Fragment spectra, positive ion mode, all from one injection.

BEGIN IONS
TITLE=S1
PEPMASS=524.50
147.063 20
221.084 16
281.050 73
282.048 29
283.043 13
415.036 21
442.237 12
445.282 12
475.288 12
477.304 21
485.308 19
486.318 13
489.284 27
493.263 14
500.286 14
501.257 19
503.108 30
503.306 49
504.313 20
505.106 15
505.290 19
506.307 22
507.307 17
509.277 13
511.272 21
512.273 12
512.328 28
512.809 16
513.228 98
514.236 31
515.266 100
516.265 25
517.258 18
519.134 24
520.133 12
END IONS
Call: Likely siloxane background ion. This scan alone may not settle the call. RT = 454 s

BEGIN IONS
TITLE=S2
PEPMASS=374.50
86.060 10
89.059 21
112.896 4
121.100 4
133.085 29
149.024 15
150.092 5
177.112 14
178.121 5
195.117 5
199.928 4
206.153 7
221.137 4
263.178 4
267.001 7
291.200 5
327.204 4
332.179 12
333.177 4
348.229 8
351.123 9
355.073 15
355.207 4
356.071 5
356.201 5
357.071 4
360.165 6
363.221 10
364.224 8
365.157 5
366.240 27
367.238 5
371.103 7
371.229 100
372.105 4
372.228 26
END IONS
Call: Likely siloxane background ion. This scan alone may not settle the call. RT = 454 s

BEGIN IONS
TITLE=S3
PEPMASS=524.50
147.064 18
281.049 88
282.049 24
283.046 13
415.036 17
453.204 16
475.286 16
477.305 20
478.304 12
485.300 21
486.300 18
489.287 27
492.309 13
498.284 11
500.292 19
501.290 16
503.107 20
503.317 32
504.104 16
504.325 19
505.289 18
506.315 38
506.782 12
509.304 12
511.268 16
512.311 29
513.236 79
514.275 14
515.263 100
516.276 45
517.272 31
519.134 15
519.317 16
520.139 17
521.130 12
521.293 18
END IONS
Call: Likely siloxane background ion. This scan alone may not settle the call. RT = 454 s

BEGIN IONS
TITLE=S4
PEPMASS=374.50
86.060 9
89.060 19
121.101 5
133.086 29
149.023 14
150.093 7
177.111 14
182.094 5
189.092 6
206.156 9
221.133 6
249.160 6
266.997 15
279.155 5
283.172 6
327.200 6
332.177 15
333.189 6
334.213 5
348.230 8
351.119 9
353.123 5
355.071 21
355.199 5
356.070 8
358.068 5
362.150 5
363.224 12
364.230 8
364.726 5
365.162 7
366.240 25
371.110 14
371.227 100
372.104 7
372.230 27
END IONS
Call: Likely siloxane background ion. This scan alone may not settle the call. RT = 455 s

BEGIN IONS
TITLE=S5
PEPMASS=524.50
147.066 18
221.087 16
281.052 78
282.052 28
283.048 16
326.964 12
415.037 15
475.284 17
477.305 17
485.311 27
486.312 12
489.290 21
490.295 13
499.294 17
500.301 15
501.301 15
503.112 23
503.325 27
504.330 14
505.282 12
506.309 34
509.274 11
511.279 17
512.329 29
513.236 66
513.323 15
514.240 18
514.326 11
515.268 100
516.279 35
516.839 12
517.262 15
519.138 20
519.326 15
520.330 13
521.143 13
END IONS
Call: Likely siloxane background ion. This scan alone may not settle the call. RT = 455 s

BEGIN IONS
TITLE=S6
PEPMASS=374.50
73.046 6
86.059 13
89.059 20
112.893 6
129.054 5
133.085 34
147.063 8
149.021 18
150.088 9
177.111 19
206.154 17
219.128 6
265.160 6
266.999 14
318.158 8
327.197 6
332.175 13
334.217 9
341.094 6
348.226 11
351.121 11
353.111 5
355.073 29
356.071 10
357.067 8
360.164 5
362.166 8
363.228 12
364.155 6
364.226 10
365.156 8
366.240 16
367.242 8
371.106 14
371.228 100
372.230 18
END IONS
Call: Likely siloxane background ion. This scan alone may not settle the call. RT = 456 s

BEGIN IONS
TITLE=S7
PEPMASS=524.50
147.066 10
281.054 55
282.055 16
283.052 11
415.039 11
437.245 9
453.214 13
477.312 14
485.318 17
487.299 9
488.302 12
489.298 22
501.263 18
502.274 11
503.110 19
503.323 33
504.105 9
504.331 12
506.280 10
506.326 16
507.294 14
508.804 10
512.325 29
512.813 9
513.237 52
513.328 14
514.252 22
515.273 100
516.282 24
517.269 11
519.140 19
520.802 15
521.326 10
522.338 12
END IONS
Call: Likely siloxane background ion. This scan alone may not settle the call. RT = 456 s

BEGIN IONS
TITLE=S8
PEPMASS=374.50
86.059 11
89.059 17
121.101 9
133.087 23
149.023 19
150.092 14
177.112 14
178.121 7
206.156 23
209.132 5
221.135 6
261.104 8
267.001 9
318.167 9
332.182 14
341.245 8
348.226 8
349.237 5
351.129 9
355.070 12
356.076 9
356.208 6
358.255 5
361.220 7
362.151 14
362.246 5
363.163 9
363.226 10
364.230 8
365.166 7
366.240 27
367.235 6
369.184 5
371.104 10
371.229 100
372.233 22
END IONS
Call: Likely siloxane background ion. This scan alone may not settle the call. RT = 456 s

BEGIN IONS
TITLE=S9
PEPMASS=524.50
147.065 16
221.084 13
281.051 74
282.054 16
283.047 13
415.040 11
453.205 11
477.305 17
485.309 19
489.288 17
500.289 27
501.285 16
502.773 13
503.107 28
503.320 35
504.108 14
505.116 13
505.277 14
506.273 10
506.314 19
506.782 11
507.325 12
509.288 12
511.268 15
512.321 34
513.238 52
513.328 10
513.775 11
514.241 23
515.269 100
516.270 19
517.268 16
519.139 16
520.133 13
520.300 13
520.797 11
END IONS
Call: Likely siloxane background ion. This scan alone may not settle the call. RT = 456 s

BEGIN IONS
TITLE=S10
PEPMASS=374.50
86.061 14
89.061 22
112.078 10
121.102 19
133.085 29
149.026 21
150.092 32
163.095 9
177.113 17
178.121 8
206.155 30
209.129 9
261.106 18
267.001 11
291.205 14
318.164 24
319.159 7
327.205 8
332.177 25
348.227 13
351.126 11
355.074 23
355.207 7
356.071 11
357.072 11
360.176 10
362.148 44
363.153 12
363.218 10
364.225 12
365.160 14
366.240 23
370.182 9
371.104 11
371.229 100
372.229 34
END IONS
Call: Likely siloxane background ion. This scan alone may not settle the call. RT = 457 s

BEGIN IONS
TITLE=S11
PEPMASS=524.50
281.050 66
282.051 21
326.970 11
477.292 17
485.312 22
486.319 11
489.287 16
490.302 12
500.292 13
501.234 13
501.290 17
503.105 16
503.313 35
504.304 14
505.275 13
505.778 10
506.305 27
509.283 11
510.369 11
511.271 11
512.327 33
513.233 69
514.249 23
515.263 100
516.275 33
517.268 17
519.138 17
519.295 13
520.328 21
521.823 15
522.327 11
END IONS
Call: Likely siloxane background ion. This scan alone may not settle the call. RT = 457 s

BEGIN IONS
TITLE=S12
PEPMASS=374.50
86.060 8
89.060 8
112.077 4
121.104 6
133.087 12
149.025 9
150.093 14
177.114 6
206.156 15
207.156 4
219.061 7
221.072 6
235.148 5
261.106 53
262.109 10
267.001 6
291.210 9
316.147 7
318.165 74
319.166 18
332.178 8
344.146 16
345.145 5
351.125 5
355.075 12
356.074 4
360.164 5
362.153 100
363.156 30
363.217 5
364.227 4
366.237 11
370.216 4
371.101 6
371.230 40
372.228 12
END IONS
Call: Likely siloxane background ion. This scan alone may not settle the call. RT = 458 s

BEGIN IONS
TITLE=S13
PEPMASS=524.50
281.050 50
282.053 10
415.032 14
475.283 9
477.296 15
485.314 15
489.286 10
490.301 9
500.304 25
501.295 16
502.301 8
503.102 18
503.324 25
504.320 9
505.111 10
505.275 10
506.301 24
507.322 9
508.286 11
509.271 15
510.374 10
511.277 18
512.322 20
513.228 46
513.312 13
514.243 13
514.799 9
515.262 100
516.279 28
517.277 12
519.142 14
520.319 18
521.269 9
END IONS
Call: Likely siloxane background ion. This scan alone may not settle the call. RT = 458 s

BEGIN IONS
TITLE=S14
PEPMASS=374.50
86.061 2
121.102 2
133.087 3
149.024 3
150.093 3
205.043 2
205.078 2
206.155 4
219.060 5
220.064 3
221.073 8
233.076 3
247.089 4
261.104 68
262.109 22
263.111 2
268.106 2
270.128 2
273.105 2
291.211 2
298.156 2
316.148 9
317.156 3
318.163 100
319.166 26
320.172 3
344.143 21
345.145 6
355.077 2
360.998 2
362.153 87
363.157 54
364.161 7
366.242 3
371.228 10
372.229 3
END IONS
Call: Likely siloxane background ion. This scan alone may not settle the call. RT = 458 s

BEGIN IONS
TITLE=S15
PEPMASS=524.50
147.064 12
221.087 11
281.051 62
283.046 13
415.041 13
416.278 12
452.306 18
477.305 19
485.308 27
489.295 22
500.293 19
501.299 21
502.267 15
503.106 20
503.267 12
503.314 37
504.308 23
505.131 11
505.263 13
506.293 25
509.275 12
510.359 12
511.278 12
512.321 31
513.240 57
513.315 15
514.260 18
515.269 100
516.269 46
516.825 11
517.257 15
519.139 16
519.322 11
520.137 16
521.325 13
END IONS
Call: Likely siloxane background ion. This scan alone may not settle the call. RT = 459 s

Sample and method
Organism or sample type: Homo sapiens
MS platform: TripleTOF 5600+
Sample metadata: method: SWATH positive mode; material: serum; clinical group: NASH without carcinoma
Title: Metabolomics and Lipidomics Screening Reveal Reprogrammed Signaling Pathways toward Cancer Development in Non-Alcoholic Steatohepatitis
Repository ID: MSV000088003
